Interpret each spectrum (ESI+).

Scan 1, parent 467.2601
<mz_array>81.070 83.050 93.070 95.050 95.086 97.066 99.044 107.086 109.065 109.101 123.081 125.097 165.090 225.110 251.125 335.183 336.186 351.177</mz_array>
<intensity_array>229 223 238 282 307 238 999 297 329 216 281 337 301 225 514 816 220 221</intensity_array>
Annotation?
By mass alone: 109.101 C8H13+, 109.065 C7H9O+, 107.086 C8H11+, 99.044 C5H7O2+, 95.086 C7H11+, 95.050 C6H7O+, 93.070 C7H9+, 83.050 C5H7O+, 81.070 C6H9+. No confident formula. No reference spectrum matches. tR 232 s.

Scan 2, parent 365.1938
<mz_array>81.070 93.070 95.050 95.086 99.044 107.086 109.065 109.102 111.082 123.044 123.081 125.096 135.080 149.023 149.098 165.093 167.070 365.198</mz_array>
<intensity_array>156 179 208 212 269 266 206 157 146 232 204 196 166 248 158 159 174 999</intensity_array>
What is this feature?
Ion formula probably C20H29O6+. tR 232 s.
Peak assignments: m/z 81.070 C6H9+; m/z 93.070 C7H9+; m/z 95.050 C6H7O+; m/z 95.086 C7H11+; m/z 99.044 C5H7O2+; m/z 107.086 C8H11+; m/z 109.065 C7H9O+; m/z 109.102 C8H13+; m/z 123.044 C7H7O2+; m/z 149.023 C8H5O3+; m/z 167.070 C9H11O3+ (C11H18O3 lost); m/z 365.198 C20H29O6+ precursor

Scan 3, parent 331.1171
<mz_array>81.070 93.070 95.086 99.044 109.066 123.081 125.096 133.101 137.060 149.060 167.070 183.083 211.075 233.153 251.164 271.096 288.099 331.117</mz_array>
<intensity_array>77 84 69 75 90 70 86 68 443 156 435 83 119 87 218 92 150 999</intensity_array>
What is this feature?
Ion C18H19O6+, likely [M+H]+ of C18H18O6; structure open. tR 233 s.
Peak assignments: m/z 81.070 C6H9+; m/z 93.070 C7H9+; m/z 95.086 C7H11+; m/z 99.044 C5H7O2+; m/z 133.101 C10H13+ (C8H6O6 lost); m/z 137.060 C8H9O2+ (C10H10O4 lost); m/z 149.060 C9H9O2+ (C9H10O4 lost); m/z 167.070 C9H11O3+ (C9H8O3 lost); m/z 211.075 C14H11O2+ (C4H8O4 lost); m/z 271.096 C16H15O4+ (C2H4O2 lost); m/z 288.099 C16H16O5+•; m/z 331.117 C18H19O6+ precursor

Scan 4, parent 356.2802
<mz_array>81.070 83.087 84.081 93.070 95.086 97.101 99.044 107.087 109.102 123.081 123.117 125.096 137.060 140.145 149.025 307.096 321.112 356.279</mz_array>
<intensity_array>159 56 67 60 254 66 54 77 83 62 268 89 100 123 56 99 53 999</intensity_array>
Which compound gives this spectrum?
Ion C20H38NO4+, likely [M+H]+ of C20H37NO4; structure open. A better scan would help confirm this. tR 233 s.
Chance of each structure for C20H37NO4 [M+H]+: COC(=O)CCCCCCCCC(=O)OC1CC(C)(C)NC(C)(C)C1 (in silico): 14%; other: 86%
Peak assignments: m/z 81.070 C6H9+; m/z 84.081 C5H10N+; m/z 93.070 C7H9+; m/z 95.086 C7H11+; m/z 97.101 C7H13+; m/z 99.044 C5H7O2+; m/z 109.102 C8H13+; m/z 123.117 C9H15+; m/z 137.060 C8H9O2+; m/z 356.279 C20H38NO4+ precursor

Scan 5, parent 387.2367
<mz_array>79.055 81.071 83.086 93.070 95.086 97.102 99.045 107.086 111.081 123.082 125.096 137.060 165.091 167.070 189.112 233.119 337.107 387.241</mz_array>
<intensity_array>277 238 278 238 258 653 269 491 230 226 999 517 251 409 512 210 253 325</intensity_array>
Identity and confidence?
Ion C20H35O7+, likely [M+H]+ of C20H34O7; structure open. tR 235 s.
Chance of each structure for C20H34O7 [M+H]+: CCOC(=O)CCCCCCCC(=O)OC(=O)CCCCCCCC(=O)O (in silico): 14%; other: 86%
Peak assignments: m/z 79.055 C6H7+; m/z 83.086 C6H11+; m/z 93.070 C7H9+; m/z 95.086 C7H11+; m/z 97.102 C7H13+; m/z 99.045 C5H7O2+; m/z 107.086 C8H11+; m/z 111.081 C7H11O+; m/z 137.060 C8H9O2+; m/z 165.091 C10H13O2+; m/z 167.070 C9H11O3+; m/z 189.112 C9H17O4+ (C11H18O3 lost); m/z 387.241 C20H35O7+ precursor

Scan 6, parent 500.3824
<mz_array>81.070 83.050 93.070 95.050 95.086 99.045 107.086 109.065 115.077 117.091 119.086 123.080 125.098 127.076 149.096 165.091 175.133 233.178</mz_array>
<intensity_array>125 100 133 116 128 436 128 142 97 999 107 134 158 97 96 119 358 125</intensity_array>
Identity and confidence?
Tentatively PPG (8), CC(O)COC(C)COC(C)COC(C)COC(C)COC(C)COC(C)COC(C)CO or a related isomer (C24H50O9, [M+NH4]+). tR 235 s.
Chance of each structure for C24H50O9 [M+NH4]+: PPG (8), CC(O)COC(C)COC(C)COC(C)COC(C)COC(C)COC(C)COC(C)CO: 22%; CC(O)COC(C)COC(C)COC(C)COCC(C)OCC(C)OCC(C)OCC(C)O: 4%; OCCCOCCCOCCCOCCCOCCCOCCCOCCCOCCCO: 3%; other: 71%
Peak assignments: m/z 81.070 C6H9+; m/z 83.050 C5H7O+; m/z 93.070 C7H9+; m/z 95.050 C6H7O+; m/z 95.086 C7H11+; m/z 99.045 C5H7O2+; m/z 107.086 C8H11+; m/z 109.065 C7H9O+; m/z 117.091 C6H13O2+; m/z 119.086 C9H11+; m/z 127.076 C7H11O2+; m/z 149.096 C10H13O+; m/z 165.091 C10H13O2+; m/z 175.133 C9H19O3+; m/z 233.178 C15H23NO+•

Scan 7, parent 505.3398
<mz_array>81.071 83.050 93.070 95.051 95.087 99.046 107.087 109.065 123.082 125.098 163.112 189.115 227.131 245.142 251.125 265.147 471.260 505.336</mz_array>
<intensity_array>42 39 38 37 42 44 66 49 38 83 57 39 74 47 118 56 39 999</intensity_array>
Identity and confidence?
By mass alone: 163.112 C11H15O+, 109.065 C7H9O+, 93.070 C7H9+, 83.050 C5H7O+. No confident formula. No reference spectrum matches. tR 235 s.

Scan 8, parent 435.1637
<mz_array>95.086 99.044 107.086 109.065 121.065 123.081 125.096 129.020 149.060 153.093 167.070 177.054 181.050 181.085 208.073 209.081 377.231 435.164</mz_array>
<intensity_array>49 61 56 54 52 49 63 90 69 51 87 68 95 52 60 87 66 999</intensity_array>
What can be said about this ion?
Ion formula probably C22H27O9+. This ion alone may not settle the call. tR 236 s.
Peak assignments: m/z 95.086 C7H11+; m/z 99.044 C5H7O2+; m/z 107.086 C8H11+; m/z 109.065 C7H9O+; m/z 121.065 C8H9O+; m/z 149.060 C9H9O2+; m/z 167.070 C9H11O3+; m/z 177.054 C10H9O3+; m/z 181.050 C9H9O4+; m/z 181.085 C10H13O3+; m/z 208.073 C11H12O4+•; m/z 209.081 C11H13O4+; m/z 435.164 C22H27O9+ precursor

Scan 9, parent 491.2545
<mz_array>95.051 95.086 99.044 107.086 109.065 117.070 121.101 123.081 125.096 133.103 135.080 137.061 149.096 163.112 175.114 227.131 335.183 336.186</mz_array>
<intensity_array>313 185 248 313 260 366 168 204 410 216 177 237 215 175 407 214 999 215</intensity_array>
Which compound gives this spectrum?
By mass alone: 163.112 C11H15O+, 149.096 C10H13O+, 117.070 C9H9+, 109.065 C7H9O+, 107.086 C8H11+, 99.044 C5H7O2+, 95.086 C7H11+. No confident formula. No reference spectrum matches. tR 236 s.

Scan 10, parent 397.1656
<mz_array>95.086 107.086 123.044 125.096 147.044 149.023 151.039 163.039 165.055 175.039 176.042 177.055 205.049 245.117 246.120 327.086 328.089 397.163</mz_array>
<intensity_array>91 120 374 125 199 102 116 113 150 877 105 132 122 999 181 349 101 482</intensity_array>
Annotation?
Ion formula probably C23H25O6+. tR 236 s.
Peak assignments: m/z 95.086 C7H11+; m/z 107.086 C8H11+; m/z 123.044 C7H7O2+; m/z 147.044 C9H7O2+; m/z 149.023 C8H5O3+; m/z 151.039 C8H7O3+; m/z 163.039 C9H7O3+; m/z 165.055 C9H9O3+; m/z 175.039 C10H7O3+; m/z 177.055 C10H9O3+; m/z 205.049 C11H9O4+ (C12H16O2 lost); m/z 245.117 C15H17O3+ (C8H8O3 lost); m/z 327.086 C18H15O6+ (C5H10 lost); m/z 397.163 C23H25O6+ precursor

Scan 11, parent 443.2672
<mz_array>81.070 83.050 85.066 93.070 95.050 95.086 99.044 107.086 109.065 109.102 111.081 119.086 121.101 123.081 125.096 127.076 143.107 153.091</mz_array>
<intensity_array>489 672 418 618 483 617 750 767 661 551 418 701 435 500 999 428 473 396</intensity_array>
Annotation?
By mass alone: 143.107 C8H15O2+, 127.076 C7H11O2+, 119.086 C9H11+, 111.081 C7H11O+, 109.102 C8H13+, 109.065 C7H9O+, 107.086 C8H11+, 99.044 C5H7O2+, 95.086 C7H11+, 95.050 C6H7O+, 93.070 C7H9+, 83.050 C5H7O+, 81.070 C6H9+. No confident formula. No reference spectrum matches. tR 237 s.

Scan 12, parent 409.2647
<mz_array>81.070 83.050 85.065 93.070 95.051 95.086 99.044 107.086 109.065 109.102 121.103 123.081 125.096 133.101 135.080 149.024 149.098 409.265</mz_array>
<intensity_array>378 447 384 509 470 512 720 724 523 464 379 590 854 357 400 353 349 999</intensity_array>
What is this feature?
By mass alone: 133.101 C10H13+, 109.102 C8H13+, 109.065 C7H9O+, 107.086 C8H11+, 99.044 C5H7O2+, 95.086 C7H11+, 93.070 C7H9+, 85.065 C5H9O+, 83.050 C5H7O+, 81.070 C6H9+. No confident formula. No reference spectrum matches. tR 238 s.

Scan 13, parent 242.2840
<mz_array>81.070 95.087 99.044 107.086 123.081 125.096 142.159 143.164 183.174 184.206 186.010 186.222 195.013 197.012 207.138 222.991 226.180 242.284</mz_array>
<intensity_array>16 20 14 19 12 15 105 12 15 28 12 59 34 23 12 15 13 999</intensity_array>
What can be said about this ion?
[M]+ of C16H36N; best candidate, uncertain: Tetrabutylammonium, CCCC[N+](CCCC)(CCCC)CCCC. tR 239 s.

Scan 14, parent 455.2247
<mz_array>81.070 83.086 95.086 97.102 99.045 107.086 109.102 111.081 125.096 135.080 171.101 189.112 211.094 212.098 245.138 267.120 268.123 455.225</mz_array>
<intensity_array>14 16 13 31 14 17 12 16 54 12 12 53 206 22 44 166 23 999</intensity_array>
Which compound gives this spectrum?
Ion formula probably C21H36NaO9+. tR 239 s.
Peak assignments: m/z 81.070 C6H9+; m/z 83.086 C6H11+; m/z 95.086 C7H11+; m/z 97.102 C7H13+; m/z 99.045 C5H7O2+; m/z 107.086 C8H11+; m/z 109.102 C8H13+; m/z 111.081 C7H11O+; m/z 171.101 C9H15O3+; m/z 189.112 C9H17O4+; m/z 211.094 C9H16NaO4+; m/z 245.138 C12H21O5+; m/z 267.120 C12H20NaO5+ (C9H16O4 lost); m/z 455.225 C21H36NaO9+ precursor

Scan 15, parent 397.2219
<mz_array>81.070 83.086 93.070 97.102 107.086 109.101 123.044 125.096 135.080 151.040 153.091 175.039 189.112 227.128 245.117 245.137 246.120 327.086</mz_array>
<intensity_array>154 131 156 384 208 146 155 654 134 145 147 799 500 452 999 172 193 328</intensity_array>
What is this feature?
Ion formula probably C21H33O7+. This ion alone may not settle the call. tR 239 s.
Peak assignments: m/z 81.070 C6H9+; m/z 83.086 C6H11+; m/z 93.070 C7H9+; m/z 97.102 C7H13+; m/z 107.086 C8H11+; m/z 109.101 C8H13+; m/z 123.044 C7H7O2+; m/z 151.040 C8H7O3+; m/z 153.091 C9H13O2+; m/z 175.039 C10H7O3+; m/z 189.112 C9H17O4+; m/z 227.128 C12H19O4+ (C9H14O3 lost)

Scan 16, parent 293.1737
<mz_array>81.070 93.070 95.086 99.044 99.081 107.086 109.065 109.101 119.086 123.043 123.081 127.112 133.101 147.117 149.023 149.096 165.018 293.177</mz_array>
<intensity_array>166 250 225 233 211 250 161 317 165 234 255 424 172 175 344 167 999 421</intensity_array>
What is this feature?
Ion formula probably C17H25O4+. This ion alone may not settle the call. tR 240 s.
Peak assignments: m/z 81.070 C6H9+; m/z 93.070 C7H9+; m/z 95.086 C7H11+ (C10H14O4 lost); m/z 99.044 C5H7O2+ (C12H18O2 lost); m/z 99.081 C6H11O+ (C11H14O3 lost); m/z 107.086 C8H11+ (C9H14O4 lost); m/z 109.065 C7H9O+ (C10H16O3 lost); m/z 109.101 C8H13+ (C9H12O4 lost); m/z 119.086 C9H11+ (C8H14O4 lost); m/z 123.043 C7H7O2+ (C10H18O2 lost); m/z 127.112 C8H15O+ (C9H10O3 lost); m/z 133.101 C10H13+ (C7H12O4 lost); m/z 147.117 C11H15+ (C6H10O4 lost); m/z 149.023 C8H5O3+ (C9H20O lost); m/z 149.096 C10H13O+ (C7H12O3 lost); m/z 165.018 C8H5O4+ (C9H20 lost); m/z 293.177 C17H25O4+ precursor

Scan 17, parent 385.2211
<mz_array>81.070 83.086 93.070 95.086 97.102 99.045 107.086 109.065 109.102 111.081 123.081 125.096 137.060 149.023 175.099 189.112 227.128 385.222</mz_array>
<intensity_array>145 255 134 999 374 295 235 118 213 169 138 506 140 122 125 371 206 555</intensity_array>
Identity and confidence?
Ion formula probably C20H33O7+. This ion alone may not settle the call. tR 240 s.
Peak assignments: m/z 81.070 C6H9+; m/z 83.086 C6H11+; m/z 93.070 C7H9+; m/z 95.086 C7H11+; m/z 97.102 C7H13+; m/z 99.045 C5H7O2+; m/z 107.086 C8H11+; m/z 109.065 C7H9O+; m/z 109.102 C8H13+; m/z 111.081 C7H11O+; m/z 137.060 C8H9O2+; m/z 149.023 C8H5O3+; m/z 189.112 C9H17O4+ (C11H16O3 lost); m/z 227.128 C12H19O4+ (C8H14O3 lost); m/z 385.222 C20H33O7+ precursor

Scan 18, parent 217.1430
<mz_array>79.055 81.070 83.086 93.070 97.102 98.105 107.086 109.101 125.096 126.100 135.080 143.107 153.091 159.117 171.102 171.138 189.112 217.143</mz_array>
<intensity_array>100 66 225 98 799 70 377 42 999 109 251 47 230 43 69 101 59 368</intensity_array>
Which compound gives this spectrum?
[M+H]+ of C11H20O4; best candidate, uncertain: azelaic acid monoethyl ester, CCOC(=O)CCCCCCCC(=O)O. tR 240 s.
Chance of each structure for C11H20O4 [M+H]+: azelaic acid monoethyl ester, CCOC(=O)CCCCCCCC(=O)O: 55%; Undecanedioic acid, O=C(O)CCCCCCCCCC(=O)O: 3%; other: 42%
Peak assignments: m/z 79.055 C6H7+ (C5H14O4 lost); m/z 81.070 C6H9+ (C5H12O4 lost); m/z 83.086 C6H11+ (C5H10O4 lost); m/z 93.070 C7H9+ (C4H12O4 lost); m/z 97.102 C7H13+ (C4H8O4 lost); m/z 107.086 C8H11+ (C3H10O4 lost); m/z 109.101 C8H13+ (C3H8O4 lost); m/z 143.107 C8H15O2+ (C3H6O2 lost); m/z 153.091 C9H13O2+ (C2H8O2 lost); m/z 171.102 C9H15O3+ (C2H6O lost); m/z 171.138 C10H19O2+ (CH2O2 lost); m/z 189.112 C9H17O4+ (C2H4 lost); m/z 217.143 C11H21O4+ precursor

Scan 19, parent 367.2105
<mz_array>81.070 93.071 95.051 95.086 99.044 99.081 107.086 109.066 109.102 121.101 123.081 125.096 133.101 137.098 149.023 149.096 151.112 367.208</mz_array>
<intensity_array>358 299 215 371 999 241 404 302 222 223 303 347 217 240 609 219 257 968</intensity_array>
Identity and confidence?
By mass alone: 151.112 C10H15O+, 149.096 C10H13O+, 133.101 C10H13+, 109.102 C8H13+, 107.086 C8H11+, 99.081 C6H11O+, 99.044 C5H7O2+, 95.086 C7H11+, 81.070 C6H9+. Candidate ion formulas, none certain: C20H31O6+ (score 0.29, explains 77%). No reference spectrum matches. tR 241 s.

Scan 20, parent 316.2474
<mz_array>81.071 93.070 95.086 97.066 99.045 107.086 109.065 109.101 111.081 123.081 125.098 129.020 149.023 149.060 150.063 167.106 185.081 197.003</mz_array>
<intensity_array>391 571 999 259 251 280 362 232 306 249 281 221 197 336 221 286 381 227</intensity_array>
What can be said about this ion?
Ion C17H34NO4+, likely [M+NH4]+ of C17H30O4; structure open. tR 241 s.

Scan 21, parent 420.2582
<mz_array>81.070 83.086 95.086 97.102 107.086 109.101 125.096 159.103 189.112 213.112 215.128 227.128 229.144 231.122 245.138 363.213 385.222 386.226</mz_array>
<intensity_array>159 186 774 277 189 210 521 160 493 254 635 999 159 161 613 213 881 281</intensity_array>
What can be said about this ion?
Ion formula probably C20H38NO8+. tR 241 s.
Peak assignments: m/z 81.070 C6H9+; m/z 83.086 C6H11+; m/z 95.086 C7H11+; m/z 97.102 C7H13+; m/z 107.086 C8H11+; m/z 109.101 C8H13+; m/z 189.112 C9H17O4+; m/z 213.112 C11H17O4+; m/z 215.128 C11H19O4+; m/z 227.128 C12H19O4+ (C8H19NO4 lost); m/z 229.144 C12H21O4+ (C8H17NO4 lost); m/z 231.122 C11H19O5+ (C9H19NO3 lost); m/z 245.138 C12H21O5+ (C8H17NO3 lost); m/z 385.222 C20H33O7+ (H2O + NH3 lost)

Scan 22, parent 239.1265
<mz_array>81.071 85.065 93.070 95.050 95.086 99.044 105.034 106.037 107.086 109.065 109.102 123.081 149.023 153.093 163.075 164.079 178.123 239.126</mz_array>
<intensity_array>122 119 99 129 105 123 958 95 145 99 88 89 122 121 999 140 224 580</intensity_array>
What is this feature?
Candidate ion formulas, none certain: C13H19O4+ (score 0.53, explains 77%). The first would be C13H18O4 as [M+H]+. Assuming C13H19O4+: peaks explained: 163.075 C10H11O2+, 109.102 C8H13+, 109.065 C7H9O+, 107.086 C8H11+, 105.034 C7H5O+, 99.044 C5H7O2+, 95.086 C7H11+, 95.050 C6H7O+, 93.070 C7H9+, 85.065 C5H9O+, 81.071 C6H9+. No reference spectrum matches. tR 241 s.

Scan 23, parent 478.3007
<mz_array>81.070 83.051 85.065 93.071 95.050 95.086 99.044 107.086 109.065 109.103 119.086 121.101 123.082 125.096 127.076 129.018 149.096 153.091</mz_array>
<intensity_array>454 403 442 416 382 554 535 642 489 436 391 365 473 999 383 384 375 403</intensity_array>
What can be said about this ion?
Ion formula probably C23H44NO9+. tR 242 s.
Peak assignments: m/z 81.070 C6H9+; m/z 85.065 C5H9O+; m/z 95.050 C6H7O+; m/z 95.086 C7H11+; m/z 99.044 C5H7O2+; m/z 107.086 C8H11+; m/z 109.065 C7H9O+; m/z 119.086 C9H11+; m/z 127.076 C7H11O2+; m/z 129.018 C5H5O4+; m/z 149.096 C10H13O+; m/z 153.091 C9H13O2+

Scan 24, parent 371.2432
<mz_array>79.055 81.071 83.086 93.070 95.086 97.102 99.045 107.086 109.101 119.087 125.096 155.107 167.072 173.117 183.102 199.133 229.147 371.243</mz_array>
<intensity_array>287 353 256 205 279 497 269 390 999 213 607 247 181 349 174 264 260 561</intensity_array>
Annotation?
Candidate ion formulas, none certain: C20H35O6+ (score 0.64, explains 87%). The first would be C20H34O6 as [M+H]+. Assuming C20H35O6+: assigned ions: 199.133 C11H19O3+, 183.102 C10H15O3+, 173.117 C9H17O3+, 155.107 C9H15O2+, 109.101 C8H13+, 107.086 C8H11+, 99.045 C5H7O2+, 97.102 C7H13+, 95.086 C7H11+, 93.070 C7H9+, 83.086 C6H11+, 81.071 C6H9+, 79.055 C6H7+. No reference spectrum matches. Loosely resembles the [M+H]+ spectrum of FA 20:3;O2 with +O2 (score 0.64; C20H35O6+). tR 244 s.

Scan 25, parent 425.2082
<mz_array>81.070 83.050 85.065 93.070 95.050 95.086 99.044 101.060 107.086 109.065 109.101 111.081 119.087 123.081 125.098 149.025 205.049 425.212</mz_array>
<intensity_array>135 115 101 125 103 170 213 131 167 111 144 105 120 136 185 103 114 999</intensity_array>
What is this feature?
By mass alone: 111.081 C7H11O+, 109.101 C8H13+, 109.065 C7H9O+, 107.086 C8H11+, 101.060 C5H9O2+, 99.044 C5H7O2+, 95.086 C7H11+, 95.050 C6H7O+, 93.070 C7H9+, 85.065 C5H9O+, 83.050 C5H7O+, 81.070 C6H9+. No confident formula. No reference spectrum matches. tR 245 s.

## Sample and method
Source given for the study: Bike
MS platform: Q Exactive
Preparation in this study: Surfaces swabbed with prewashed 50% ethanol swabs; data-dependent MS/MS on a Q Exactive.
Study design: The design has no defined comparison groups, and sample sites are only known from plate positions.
Run details: material: swab of bike, helmet or lock surface; extract: 50% ethanol swab; setting: bike and helmet surfaces
Data set: Wide MS Course Human Habitat Group 1
